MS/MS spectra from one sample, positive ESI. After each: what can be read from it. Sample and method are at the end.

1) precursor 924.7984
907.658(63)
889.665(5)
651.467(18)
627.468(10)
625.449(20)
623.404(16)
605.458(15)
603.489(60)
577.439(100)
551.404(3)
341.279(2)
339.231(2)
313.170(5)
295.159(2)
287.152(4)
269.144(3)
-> Tentative composition C59H106NO6+. tR 27.6 min.

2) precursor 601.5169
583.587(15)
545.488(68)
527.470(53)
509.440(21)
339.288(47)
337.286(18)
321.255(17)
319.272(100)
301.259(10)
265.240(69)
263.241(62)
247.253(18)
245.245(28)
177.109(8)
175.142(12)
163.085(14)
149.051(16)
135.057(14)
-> Tentative composition C39H69O4+. This scan alone may not settle the call. Much of the strong signal is not assigned to this ion. tR 27.6 min.

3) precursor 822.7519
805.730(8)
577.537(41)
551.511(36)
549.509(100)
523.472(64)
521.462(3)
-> Tentative composition C51H100NO6+. (p = 0.78). tR 27.7 min.
Peak assignments: 523.472 = C33H63O4+; 805.730 = C51H97O6+

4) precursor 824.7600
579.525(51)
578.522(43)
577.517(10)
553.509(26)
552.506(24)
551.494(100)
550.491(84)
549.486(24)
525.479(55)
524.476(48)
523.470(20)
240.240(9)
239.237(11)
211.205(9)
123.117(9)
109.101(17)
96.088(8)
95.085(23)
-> Tentative composition C51H100NO6+. The selected precursor is its M+2 isotope peak. tR 27.6 min.

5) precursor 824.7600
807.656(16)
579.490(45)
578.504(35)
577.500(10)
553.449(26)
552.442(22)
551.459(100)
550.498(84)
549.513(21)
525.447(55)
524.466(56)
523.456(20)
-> Tentative composition C51H100NO6+. The selected precursor is its M+2 isotope peak. tR 27.6 min.

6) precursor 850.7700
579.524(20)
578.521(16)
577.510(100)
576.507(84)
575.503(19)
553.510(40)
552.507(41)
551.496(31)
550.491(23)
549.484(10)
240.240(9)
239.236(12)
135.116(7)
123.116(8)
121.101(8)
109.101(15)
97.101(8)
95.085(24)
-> Tentative composition C53H102NO6+. The selected precursor is its M+2 isotope peak. tR 27.7 min.

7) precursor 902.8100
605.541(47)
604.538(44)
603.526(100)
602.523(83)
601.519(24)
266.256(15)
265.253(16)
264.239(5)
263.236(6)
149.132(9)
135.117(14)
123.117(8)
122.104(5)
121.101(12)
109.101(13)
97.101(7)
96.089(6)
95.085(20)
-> Composition C57H108NO6+; not identified further. This scan alone may not settle the call. tR 27.6 min.

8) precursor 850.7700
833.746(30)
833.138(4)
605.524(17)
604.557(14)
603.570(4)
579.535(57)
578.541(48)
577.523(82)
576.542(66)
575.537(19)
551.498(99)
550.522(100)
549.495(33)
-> Tentative composition C53H102NO6+. The selected precursor is its M+2 isotope peak. tR 27.5 min.

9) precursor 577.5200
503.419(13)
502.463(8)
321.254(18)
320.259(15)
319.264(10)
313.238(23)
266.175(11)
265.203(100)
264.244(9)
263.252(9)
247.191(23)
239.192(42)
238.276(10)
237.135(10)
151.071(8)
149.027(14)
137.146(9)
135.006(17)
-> Tentative composition C37H69O4+. This scan alone may not settle the call. Much of the strong signal is not assigned to this ion. tR 27.6 min.

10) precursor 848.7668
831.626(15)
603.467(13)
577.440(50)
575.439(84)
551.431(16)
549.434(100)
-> Tentative composition C53H102NO6+. This scan alone may not settle the call. Much of the strong signal is not assigned to this ion. tR 27.6 min.

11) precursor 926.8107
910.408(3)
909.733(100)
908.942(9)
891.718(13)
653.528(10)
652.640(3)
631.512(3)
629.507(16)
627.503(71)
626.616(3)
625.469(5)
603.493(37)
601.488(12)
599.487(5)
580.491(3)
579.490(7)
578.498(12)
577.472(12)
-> Composition C59H108NO6+; not identified further. This scan alone may not settle the call. tR 27.7 min.

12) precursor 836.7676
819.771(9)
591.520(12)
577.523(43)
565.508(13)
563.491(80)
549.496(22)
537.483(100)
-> Tentative composition C52H102NO6+. This scan alone may not settle the call. tR 27.7 min.

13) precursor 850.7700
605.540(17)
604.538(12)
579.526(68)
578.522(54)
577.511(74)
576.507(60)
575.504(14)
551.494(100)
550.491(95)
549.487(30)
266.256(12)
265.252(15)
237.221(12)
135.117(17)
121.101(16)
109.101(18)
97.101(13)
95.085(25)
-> Tentative composition C53H102NO6+. The selected precursor is its M+2 isotope peak. tR 27.5 min.

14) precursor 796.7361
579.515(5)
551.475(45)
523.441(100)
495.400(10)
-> Tentative composition C49H98NO6+. Much of the strong signal is not assigned to this ion. tR 27.6 min.

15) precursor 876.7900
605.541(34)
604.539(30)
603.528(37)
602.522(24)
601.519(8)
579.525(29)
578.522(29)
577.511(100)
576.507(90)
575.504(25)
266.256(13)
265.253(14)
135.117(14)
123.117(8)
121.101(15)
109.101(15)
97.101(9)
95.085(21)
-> Tentative composition C55H104NO6+. The selected precursor is its M+2 isotope peak. tR 27.6 min.

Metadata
Source: Homo sapiens
Instrument: LTQ Velos ETD
Material: blood plasma
Method: LC-MS/MS lipidomics positive mode
Clinical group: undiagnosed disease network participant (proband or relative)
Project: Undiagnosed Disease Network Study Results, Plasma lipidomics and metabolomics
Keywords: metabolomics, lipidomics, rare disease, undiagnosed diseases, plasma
